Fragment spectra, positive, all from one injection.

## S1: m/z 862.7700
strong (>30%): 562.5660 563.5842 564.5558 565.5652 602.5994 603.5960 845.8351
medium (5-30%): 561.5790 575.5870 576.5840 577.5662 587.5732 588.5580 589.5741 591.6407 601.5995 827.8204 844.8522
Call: Best ion formula, uncertain: C54H102NO6+. What was isolated is the M+2 isotope of that ion. Retention 1645 s.

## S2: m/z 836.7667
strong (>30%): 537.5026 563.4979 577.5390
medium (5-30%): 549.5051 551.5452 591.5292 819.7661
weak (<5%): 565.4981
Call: The ion is C52H102NO6+. Retention 1668 s.

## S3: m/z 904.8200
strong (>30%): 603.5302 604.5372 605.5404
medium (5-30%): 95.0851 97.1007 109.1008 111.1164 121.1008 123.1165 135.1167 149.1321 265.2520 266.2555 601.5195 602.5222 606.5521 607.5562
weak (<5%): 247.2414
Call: The ion is C57H108NO6+. What was isolated is the M+2 isotope of that ion. Retention 1686 s.

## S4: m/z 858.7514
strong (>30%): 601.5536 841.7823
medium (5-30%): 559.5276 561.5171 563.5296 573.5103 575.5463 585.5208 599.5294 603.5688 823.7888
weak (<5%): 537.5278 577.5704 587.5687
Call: Best ion formula, uncertain: C54H100NO6+. Retention 1627 s.

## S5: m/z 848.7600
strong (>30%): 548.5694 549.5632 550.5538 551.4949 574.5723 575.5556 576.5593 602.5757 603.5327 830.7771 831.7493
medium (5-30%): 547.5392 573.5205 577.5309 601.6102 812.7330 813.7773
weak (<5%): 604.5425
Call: Best ion formula, uncertain: C53H100NO6+. What was isolated is the M+2 isotope of that ion. Retention 1627 s.

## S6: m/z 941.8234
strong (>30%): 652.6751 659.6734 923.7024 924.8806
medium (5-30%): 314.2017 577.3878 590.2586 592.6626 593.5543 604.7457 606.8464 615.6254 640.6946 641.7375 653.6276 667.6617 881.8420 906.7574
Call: The ion is C59H109N2O6+. This ion alone may not settle the call. Retention 1660 s.

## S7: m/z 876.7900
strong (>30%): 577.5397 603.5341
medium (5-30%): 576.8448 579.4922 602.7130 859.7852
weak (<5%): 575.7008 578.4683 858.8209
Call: The ion is C55H104NO6+. What was isolated is the M+2 isotope of that ion. (p = 0.97). Retention 1676 s.

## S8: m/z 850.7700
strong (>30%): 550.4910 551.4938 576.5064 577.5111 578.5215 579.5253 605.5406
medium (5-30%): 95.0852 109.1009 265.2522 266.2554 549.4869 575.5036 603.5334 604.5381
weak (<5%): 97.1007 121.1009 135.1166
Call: Best ion formula, uncertain: C53H102NO6+. What was isolated is the M+2 isotope of that ion. Retention 1653 s.

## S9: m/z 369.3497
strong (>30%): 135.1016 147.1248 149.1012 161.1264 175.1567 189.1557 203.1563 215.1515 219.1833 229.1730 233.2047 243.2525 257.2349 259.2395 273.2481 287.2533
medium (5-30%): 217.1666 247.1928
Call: Best ion formula, uncertain: C27H45+. A better scan would help confirm this. Much of the strong signal is not assigned to this ion. Retention 1688 s.

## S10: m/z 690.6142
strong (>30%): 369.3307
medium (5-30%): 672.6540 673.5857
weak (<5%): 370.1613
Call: Best ion formula, uncertain: C47H80NO2+. A better scan would help confirm this. Much of the strong signal is not assigned to this ion. Retention 1688 s.

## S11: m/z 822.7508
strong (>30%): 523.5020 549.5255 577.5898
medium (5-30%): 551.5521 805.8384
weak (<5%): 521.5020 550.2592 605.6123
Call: Best ion formula, uncertain: C51H100NO6+. A better scan would help confirm this. (p = 0.78). Retention 1662 s.

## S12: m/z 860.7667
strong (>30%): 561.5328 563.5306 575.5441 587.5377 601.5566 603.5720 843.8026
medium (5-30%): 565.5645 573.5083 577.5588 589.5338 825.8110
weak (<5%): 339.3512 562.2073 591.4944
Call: Best ion formula, uncertain: C54H102NO6+. Retention 1650 s.

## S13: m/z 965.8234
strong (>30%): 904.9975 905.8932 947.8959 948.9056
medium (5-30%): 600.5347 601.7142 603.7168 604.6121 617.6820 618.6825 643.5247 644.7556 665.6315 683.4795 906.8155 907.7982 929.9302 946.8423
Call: Best ion formula, uncertain: C61H109N2O6+. This ion alone may not settle the call. Retention 1649 s.

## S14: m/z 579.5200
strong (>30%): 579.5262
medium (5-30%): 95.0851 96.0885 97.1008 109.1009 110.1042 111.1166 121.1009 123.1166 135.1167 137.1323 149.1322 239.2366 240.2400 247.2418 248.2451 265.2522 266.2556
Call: By mass alone: 135.1167 C10H15+, 123.1166 C9H15+, 109.1009 C8H13+, 97.1008 C7H13+, 95.0851 C7H11+. Retention 1684 s.

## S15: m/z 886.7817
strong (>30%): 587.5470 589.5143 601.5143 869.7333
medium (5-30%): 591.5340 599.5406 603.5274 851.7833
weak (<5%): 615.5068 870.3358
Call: Best ion formula, uncertain: C56H104NO6+. Retention 1644 s.

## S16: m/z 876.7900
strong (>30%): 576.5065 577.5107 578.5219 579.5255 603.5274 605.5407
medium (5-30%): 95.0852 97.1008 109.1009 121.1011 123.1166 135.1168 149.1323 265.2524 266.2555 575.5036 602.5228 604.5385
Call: Best ion formula, uncertain: C55H104NO6+. What was isolated is the M+2 isotope of that ion. Retention 1654 s.

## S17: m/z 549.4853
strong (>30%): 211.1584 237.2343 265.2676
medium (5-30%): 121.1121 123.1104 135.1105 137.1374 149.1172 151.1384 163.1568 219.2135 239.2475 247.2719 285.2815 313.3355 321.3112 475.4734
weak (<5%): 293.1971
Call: The ion is C35H65O4+. A better scan would help confirm this. Retention 1654 s.

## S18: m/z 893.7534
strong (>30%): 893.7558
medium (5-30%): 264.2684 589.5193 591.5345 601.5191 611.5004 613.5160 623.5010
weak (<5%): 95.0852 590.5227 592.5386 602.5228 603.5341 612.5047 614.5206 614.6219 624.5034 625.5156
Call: The ion is C56H102NaO6+. (p = 0.96). Retention 1674 s.

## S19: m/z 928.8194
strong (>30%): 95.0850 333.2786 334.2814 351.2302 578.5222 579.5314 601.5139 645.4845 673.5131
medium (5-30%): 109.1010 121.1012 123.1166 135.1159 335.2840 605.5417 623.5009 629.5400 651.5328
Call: The ion is C59H108NO6+. What was isolated is the M+2 isotope of that ion. Retention 1674 s.

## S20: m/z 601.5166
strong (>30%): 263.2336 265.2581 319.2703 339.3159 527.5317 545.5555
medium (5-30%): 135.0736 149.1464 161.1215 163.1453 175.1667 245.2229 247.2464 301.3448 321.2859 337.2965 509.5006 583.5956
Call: Best ion formula, uncertain: C39H69O4+. Much of the strong signal is not assigned to this ion. Retention 1629 s.

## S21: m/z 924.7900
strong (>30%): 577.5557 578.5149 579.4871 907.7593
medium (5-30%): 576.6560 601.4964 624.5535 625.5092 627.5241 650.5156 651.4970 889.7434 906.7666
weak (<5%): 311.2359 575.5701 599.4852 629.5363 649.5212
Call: The ion is C59H104NO6+. What was isolated is the M+2 isotope of that ion. (p = 0.93). Retention 1638 s.

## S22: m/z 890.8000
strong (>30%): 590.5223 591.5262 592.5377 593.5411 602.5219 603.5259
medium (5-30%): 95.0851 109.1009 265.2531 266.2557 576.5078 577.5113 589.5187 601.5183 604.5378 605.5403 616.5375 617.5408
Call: By mass alone: 109.1009 C8H13+, 95.0851 C7H11+. Retention 1672 s.

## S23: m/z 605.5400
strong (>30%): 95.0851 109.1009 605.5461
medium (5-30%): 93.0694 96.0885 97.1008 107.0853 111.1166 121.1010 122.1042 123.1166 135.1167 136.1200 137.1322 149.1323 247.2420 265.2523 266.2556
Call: Best ion formula, uncertain: C39H71O4+. Retention 1688 s.

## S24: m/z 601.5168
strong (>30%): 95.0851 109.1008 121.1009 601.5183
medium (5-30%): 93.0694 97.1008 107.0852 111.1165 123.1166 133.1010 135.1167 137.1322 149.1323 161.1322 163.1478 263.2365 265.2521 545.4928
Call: Best ion formula, uncertain: C39H69O4+. (p = 0.85). Retention 1666 s.

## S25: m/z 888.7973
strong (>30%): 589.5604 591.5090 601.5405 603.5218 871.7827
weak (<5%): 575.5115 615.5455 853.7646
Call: Best ion formula, uncertain: C56H106NO6+. A better scan would help confirm this. Retention 1668 s.

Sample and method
Organism: Homo sapiens
Acquired on: LTQ Velos ETD
Sample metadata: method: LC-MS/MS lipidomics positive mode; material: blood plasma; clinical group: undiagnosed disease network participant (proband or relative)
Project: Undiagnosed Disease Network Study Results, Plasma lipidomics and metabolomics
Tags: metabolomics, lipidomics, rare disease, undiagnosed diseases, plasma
